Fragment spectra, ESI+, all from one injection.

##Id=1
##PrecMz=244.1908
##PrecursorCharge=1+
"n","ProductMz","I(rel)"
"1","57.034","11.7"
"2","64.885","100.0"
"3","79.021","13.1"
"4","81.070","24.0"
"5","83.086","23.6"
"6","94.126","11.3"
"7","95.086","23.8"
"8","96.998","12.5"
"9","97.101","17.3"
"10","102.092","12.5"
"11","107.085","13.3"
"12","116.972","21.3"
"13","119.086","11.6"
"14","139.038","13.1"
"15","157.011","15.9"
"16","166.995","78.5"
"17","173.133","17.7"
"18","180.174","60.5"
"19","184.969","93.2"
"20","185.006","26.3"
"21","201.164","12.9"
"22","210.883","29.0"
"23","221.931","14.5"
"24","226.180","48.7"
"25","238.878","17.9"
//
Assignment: Small ions: 102.092 C5H12NO+, 97.101 C7H13+, 95.086 C7H11+, 83.086 C6H11+, 81.070 C6H9+, 57.034 C3H5O+. It comes off at 3.4 min.

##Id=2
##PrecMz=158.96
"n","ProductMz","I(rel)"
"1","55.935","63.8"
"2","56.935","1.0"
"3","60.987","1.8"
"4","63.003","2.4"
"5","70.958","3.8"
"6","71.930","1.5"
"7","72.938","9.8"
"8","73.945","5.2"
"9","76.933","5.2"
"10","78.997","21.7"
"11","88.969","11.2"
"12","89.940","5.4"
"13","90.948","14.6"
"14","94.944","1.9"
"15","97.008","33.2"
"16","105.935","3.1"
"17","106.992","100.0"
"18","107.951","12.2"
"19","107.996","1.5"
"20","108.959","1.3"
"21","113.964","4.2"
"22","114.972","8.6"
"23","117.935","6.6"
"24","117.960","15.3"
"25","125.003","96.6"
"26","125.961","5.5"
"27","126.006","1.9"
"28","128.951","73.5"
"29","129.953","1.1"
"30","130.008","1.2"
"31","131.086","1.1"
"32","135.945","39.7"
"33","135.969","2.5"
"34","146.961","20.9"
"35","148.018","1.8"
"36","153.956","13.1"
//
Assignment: Reads as inorganic or metal-containing ion. It comes off at 3.4 min.

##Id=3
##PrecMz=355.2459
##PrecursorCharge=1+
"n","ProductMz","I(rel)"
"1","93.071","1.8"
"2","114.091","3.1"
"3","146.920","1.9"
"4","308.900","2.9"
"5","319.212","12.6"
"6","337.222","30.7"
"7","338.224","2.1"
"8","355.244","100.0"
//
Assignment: Small ions: 114.091 C6H12NO+, 93.071 C7H9+. It comes off at 3.5 min.

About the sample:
Organism or sample type: Euphorbiaceae
Instrument: Q-Exactive Plus
Preparation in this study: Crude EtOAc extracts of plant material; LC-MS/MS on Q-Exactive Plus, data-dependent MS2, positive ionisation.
Method: Q-Exactive Plus, ddMS2, positive mode
Setting: New Caledonia
Extract: ethyl acetate
Material: plant crude extract
Study: New Caledonian Euphorbiaceae part2
Accession: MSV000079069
